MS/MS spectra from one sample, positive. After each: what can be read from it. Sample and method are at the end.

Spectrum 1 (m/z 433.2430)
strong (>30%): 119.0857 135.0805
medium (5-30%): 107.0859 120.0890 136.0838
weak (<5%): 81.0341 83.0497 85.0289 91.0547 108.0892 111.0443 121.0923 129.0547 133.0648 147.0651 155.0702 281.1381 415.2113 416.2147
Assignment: Small ions: 119.0857 C9H11+, 107.0859 C8H11+. No formula scored well. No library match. Observed at 293 s.

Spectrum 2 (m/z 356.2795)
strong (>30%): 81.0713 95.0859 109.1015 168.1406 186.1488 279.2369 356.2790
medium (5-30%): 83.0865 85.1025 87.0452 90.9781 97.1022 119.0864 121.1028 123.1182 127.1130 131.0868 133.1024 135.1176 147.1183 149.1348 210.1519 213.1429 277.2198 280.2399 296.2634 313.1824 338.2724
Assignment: Ion formula C20H38NO4+; adduct and structure open. A better scan would help confirm this. Observed at 305 s.

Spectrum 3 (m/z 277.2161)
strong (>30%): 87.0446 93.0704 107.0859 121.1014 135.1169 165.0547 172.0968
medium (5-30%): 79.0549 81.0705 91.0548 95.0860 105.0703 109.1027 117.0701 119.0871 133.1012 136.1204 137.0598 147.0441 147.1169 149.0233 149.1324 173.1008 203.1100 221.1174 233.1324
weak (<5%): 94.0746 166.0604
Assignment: Ion formula C18H29O2+; adduct and structure open. Observed at 306 s.
Peak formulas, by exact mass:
m/z 79.0549 C6H7+
m/z 81.0705 C6H9+
m/z 87.0446 C4H7O2+
m/z 91.0548 C7H7+
m/z 93.0704 C7H9+
m/z 95.0860 C7H11+
m/z 105.0703 C8H9+
m/z 107.0859 C8H11+
m/z 117.0701 C9H9+
m/z 121.1014 C9H13+
m/z 133.1012 C10H13+
m/z 135.1169 C10H15+
m/z 137.0598 C8H9O2+
m/z 147.1169 C11H15+
m/z 149.1324 C11H17+

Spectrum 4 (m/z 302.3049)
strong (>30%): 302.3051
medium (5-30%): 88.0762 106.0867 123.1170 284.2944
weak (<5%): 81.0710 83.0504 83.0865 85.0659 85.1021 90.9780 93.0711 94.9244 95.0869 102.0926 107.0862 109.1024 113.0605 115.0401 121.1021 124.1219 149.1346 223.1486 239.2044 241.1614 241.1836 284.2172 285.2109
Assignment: Best ion formula, uncertain: C18H40NO2+. Observed at 297 s.
Peak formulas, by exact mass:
m/z 81.0710 C6H9+
m/z 83.0504 C5H7O+
m/z 83.0865 C6H11+
m/z 85.0659 C5H9O+
m/z 85.1021 C6H13+
m/z 88.0762 C4H10NO+
m/z 93.0711 C7H9+
m/z 102.0926 C5H12NO+
m/z 106.0867 C4H12NO2+
m/z 107.0862 C8H11+
m/z 109.1024 C8H13+
m/z 121.1021 C9H13+
m/z 123.1170 C9H15+
m/z 302.3051 precursor
Candidates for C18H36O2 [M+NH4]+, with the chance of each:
stearic acid, CCCCCCCCCCCCCCCCCC(=O)O: 0.30
none of these: 0.70

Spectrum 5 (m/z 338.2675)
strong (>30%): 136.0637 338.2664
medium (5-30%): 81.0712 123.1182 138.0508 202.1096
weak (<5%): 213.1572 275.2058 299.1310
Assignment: Ion formula C18H37NNaO3+; adduct and structure open. This ion alone may not settle the call. Observed at 286 s.

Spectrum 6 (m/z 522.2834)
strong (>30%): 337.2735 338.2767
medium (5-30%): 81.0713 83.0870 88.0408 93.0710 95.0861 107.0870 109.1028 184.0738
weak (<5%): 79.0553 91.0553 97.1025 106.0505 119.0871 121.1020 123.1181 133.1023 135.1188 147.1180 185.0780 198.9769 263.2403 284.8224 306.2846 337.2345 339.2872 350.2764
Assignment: Likely the lipid LPS 18:2 (C24H44NO9P, [M+H]+). A better scan would help confirm this. Observed at 301 s.
Peak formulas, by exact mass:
m/z 93.0710 C7H9+
m/z 95.0861 C7H11+
m/z 97.1025 C7H13+
m/z 184.0738 C5H15NO4P+
m/z 337.2735 C21H37O3+

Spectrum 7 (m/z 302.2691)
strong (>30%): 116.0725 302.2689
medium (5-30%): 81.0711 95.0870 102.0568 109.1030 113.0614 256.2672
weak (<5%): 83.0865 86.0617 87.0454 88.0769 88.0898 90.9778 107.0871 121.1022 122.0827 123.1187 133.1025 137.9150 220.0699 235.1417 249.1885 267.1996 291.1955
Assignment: Best ion formula, uncertain: C17H36NO3+. This ion alone may not settle the call. Observed at 289 s.

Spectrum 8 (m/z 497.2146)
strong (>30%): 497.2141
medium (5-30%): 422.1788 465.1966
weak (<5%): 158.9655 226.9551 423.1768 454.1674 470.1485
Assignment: Best ion formula, uncertain: C26H34NaO8+. This ion alone may not settle the call. Observed at 282 s.

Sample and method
Organism or sample type: Zea mays
Mass spectrometer: Q-Exactive
This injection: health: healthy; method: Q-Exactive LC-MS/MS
Title: 3D-Maize I
MassIVE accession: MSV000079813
